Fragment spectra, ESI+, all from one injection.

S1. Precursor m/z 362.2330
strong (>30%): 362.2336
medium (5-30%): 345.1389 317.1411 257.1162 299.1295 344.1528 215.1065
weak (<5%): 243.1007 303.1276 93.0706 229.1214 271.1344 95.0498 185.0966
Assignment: Composition C21H32NO4+; not identified further. (p = 0.93). Retention time: 5.4 min.
Annotated peaks: 362.2336 C21H32NO4+ precursor; 215.1065 C14H15O2+; 185.0966 C13H13O+; 95.0498 C6H7O+; 93.0706 C7H9+

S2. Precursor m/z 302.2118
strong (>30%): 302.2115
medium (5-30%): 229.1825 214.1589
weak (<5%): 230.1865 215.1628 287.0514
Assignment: Ion formula probably C19H28NO2+. (p = 0.62). Retention time: 5.3 min.
Annotated peaks: 302.2115 C19H28NO2+ precursor; 229.1825 C16H23N+•; 214.1589 C15H20N+

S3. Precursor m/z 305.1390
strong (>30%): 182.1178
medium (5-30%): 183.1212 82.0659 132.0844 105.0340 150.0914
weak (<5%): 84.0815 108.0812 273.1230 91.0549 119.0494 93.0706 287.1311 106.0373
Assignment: Ion C17H21O5+, likely [M+H]+ of C17H20O5; structure open. Retention time: 5.4 min.

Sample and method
Listed for the study as a whole: Synechococcus, environmental samples
Mass spectrometer: Q Exactive
Method: Pos mode, MS2
Material: marine DOM
Data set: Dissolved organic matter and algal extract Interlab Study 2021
